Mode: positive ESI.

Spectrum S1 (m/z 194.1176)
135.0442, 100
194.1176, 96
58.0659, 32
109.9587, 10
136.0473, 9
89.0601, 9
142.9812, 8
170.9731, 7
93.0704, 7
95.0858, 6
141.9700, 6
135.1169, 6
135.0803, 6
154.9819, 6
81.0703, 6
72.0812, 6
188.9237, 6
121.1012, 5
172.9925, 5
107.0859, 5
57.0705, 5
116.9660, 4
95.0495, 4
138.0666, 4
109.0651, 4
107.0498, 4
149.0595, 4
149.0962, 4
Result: Likely formula C11H15NO2 ([M+H]+, ion C11H16NO2+). (p = 0.81). RT 49 s.
Annotated peaks: 194.1176: C11H16NO2+ (precursor); 149.0595: C9H9O2+ (C2H7N lost); 135.1169: C10H15+ (CHNO2 lost); 135.0803: C9H11O+ (C2H5NO lost); 135.0442: C8H7O2+ (C3H9N lost); 109.0651: C7H9O+ (C4H7NO lost); 107.0859: C8H11+ (C3H5NO2 lost); 107.0498: C7H7O+ (C4H9NO lost); 95.0858: C7H11+ (C4H5NO2 lost); 95.0495: C6H7O+ (C5H9NO lost); 93.0704: C7H9+; 81.0703: C6H9+; 72.0812: C4H10N+; 58.0659: C3H8N+; 57.0705: C4H9+

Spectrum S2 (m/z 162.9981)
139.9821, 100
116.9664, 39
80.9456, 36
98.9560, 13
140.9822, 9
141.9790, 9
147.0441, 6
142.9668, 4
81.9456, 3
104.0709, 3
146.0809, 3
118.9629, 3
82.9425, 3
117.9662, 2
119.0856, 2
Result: Reads as inorganic or metal-containing ion. (p = 0.80). RT 49 s.

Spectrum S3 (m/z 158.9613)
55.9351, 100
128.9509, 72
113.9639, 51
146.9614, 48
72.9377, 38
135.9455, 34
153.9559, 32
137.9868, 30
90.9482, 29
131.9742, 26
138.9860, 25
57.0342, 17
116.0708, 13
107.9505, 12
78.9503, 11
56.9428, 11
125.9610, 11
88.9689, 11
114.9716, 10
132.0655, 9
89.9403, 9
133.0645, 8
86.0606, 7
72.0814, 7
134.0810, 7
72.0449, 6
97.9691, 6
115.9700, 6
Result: Reads as inorganic or metal-containing ion. (p = 0.80). RT 50 s.

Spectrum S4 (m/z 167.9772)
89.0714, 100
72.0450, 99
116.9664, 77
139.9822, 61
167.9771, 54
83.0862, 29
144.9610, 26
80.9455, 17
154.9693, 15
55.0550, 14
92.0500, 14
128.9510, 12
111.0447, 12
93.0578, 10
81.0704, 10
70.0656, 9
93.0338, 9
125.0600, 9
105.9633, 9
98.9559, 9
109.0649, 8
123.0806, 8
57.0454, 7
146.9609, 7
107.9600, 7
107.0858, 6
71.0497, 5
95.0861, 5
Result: Precursor loses CO to 139.9822. No confident formula. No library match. RT 50 s.

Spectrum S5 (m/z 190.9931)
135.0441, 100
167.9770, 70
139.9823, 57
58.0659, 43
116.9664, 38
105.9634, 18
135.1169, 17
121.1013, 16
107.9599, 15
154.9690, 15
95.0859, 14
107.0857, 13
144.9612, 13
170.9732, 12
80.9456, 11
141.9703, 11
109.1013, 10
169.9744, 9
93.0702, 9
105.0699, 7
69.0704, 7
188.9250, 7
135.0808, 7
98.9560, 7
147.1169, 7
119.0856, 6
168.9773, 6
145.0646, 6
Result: Reads as inorganic or metal-containing ion. (p = 0.80). RT 51 s.

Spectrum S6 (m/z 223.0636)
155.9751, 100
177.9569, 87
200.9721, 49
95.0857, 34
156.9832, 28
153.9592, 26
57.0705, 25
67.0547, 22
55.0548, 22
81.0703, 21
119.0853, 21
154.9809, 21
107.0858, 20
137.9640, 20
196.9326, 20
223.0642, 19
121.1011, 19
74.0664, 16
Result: Reads as inorganic or metal-containing ion. A better scan would help confirm this. (p = 0.78). RT 52 s.

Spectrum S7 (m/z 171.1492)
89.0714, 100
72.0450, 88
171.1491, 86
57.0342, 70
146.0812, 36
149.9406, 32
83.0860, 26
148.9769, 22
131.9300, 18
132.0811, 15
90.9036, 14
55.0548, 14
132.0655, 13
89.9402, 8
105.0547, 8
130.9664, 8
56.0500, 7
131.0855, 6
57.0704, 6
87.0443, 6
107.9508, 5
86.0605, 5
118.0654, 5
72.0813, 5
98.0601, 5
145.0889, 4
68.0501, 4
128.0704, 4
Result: Likely formula C9H18N2O ([M+H]+, ion C9H19N2O+). (p = 0.81). RT 52 s.
Annotated peaks: 171.1491: C9H19N2O+ (precursor); 98.0601: C5H8NO+ (C4H11N lost); 89.0714: C3H9N2O+ (C6H10 lost); 86.0605: C4H8NO+ (C5H11N lost); 83.0860: C6H11+ (C3H8N2O lost); 72.0813: C4H10N+ (C5H9NO lost); 72.0450: C3H6NO+ (C6H13N lost); 68.0501: C4H6N+; 57.0704: C4H9+; 57.0342: C3H5O+; 56.0500: C3H6N+; 55.0548: C4H7+

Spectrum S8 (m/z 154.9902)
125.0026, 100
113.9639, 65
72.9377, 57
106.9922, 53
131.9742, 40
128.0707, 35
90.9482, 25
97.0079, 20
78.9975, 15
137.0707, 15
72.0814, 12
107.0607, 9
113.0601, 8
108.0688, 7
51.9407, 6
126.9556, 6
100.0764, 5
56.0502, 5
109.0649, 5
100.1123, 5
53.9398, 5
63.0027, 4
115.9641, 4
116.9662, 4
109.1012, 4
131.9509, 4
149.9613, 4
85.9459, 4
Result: Likely iron adduct ion: FeC4H7N2O+. (p = 0.90). RT 52 s.

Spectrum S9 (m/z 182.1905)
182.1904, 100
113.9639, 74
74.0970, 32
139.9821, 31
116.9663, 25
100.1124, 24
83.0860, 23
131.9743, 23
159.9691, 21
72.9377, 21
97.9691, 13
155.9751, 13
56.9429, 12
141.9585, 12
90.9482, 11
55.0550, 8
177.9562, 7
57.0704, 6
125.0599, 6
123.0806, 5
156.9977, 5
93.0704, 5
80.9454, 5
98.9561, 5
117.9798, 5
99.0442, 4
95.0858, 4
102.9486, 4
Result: Ion formula probably C12H24N+. Some main peaks are unassigned, so the spectrum may be mixed. RT 53 s.

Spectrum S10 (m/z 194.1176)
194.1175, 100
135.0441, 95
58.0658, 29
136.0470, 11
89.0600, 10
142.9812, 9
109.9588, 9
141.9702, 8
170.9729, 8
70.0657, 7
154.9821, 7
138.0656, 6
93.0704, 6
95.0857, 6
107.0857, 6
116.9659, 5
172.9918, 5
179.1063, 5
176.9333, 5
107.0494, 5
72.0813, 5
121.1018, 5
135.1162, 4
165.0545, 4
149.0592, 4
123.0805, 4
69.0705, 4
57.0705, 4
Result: Likely formula C11H15NO2 ([M+H]+, ion C11H16NO2+). (p = 0.79). RT 54 s.
Annotated peaks: 194.1175: C11H16NO2+ (precursor); 149.0592: C9H9O2+ (C2H7N lost); 135.1162: C10H15+ (CHNO2 lost); 135.0441: C8H7O2+ (C3H9N lost); 123.0805: C8H11O+ (C3H5NO lost); 107.0857: C8H11+ (C3H5NO2 lost); 107.0494: C7H7O+ (C4H9NO lost); 95.0857: C7H11+ (C4H5NO2 lost); 93.0704: C7H9+; 72.0813: C4H10N+; 70.0657: C4H8N+; 69.0705: C5H9+; 58.0658: C3H8N+; 57.0705: C4H9+

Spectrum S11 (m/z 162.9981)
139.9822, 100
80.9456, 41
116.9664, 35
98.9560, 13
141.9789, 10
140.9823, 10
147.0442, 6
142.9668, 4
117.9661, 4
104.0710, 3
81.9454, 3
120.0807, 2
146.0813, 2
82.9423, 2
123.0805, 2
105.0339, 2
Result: Reads as inorganic or metal-containing ion. (p = 0.80). RT 55 s.

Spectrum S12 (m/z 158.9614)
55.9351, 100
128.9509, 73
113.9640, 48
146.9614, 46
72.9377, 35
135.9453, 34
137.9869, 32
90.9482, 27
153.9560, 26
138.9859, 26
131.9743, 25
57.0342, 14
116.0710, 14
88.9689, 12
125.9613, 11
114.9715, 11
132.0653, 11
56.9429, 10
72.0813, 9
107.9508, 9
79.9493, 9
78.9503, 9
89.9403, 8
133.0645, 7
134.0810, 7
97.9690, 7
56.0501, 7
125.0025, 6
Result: Reads as inorganic or metal-containing ion. (p = 0.80). RT 55 s.

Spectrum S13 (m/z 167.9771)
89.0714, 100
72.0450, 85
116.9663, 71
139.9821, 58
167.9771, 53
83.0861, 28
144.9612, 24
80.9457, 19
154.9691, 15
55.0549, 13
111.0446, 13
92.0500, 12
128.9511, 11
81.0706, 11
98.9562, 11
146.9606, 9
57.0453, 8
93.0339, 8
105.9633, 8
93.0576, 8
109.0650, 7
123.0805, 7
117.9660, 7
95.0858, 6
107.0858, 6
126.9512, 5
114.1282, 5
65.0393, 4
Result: Precursor loses CO to 139.9821. No confident formula. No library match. RT 56 s.

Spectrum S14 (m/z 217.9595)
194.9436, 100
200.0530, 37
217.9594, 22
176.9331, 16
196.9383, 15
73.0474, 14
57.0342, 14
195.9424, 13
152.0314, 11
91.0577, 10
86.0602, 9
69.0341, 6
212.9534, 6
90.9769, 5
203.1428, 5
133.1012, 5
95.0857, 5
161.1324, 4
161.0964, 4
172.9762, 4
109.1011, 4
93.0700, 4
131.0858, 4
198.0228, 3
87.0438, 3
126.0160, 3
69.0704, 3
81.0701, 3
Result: Reads as inorganic or metal-containing ion. A better scan would help confirm this. (p = 0.78). RT 56 s.

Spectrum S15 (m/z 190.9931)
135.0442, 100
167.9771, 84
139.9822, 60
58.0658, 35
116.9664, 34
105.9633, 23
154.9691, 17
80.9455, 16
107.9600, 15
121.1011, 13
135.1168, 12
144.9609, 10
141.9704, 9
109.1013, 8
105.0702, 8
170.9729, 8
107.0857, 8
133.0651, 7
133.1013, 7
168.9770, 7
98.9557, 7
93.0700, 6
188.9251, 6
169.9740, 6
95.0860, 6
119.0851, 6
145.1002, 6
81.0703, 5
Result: Reads as inorganic or metal-containing ion. (p = 0.80). RT 56 s.

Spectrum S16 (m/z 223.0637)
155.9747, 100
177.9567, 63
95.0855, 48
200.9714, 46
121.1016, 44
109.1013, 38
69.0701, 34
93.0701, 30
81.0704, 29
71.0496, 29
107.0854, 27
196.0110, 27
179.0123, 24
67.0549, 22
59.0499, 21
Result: Reads as inorganic or metal-containing ion. A better scan would help confirm this. (p = 0.78). RT 57 s.

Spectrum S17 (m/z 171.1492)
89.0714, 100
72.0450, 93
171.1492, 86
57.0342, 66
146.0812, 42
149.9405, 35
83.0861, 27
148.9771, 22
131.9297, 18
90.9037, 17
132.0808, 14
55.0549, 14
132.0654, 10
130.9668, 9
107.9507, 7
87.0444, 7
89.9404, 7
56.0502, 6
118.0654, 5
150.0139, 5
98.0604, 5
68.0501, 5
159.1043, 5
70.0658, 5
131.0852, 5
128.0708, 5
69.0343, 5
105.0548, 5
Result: Likely formula C9H18N2O ([M+H]+, ion C9H19N2O+). (p = 0.81). RT 57 s.
Annotated peaks: 171.1492: C9H19N2O+ (precursor); 98.0604: C5H8NO+ (C4H11N lost); 89.0714: C3H9N2O+ (C6H10 lost); 83.0861: C6H11+ (C3H8N2O lost); 72.0450: C3H6NO+ (C6H13N lost); 70.0658: C4H8N+; 69.0343: C4H5O+; 68.0501: C4H6N+; 57.0342: C3H5O+; 56.0502: C3H6N+; 55.0549: C4H7+

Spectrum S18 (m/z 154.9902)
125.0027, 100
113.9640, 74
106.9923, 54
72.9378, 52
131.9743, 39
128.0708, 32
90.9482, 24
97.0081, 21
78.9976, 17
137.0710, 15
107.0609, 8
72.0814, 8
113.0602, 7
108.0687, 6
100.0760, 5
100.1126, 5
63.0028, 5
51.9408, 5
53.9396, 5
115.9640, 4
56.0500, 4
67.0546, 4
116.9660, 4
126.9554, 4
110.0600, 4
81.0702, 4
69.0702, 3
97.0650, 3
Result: Likely iron adduct ion: FeC4H7N2O+. (p = 0.90). RT 58 s.

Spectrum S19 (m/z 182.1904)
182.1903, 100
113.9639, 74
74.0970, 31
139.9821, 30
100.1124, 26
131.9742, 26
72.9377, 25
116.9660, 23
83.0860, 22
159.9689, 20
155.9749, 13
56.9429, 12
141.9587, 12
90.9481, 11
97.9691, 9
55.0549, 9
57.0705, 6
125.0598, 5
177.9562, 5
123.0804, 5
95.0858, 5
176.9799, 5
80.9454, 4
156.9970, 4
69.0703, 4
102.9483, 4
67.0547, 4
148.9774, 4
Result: Ion formula probably C12H24N+. Some main peaks are unassigned, so the spectrum may be mixed. RT 58 s.

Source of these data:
Source given for the study: environmental samples
Instrument: Q Exactive HF
Preparation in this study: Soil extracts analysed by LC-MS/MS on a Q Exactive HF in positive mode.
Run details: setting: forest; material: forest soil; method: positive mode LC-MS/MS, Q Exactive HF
Project: Tuebingen Forest Soil Meta-Metabolome
Repository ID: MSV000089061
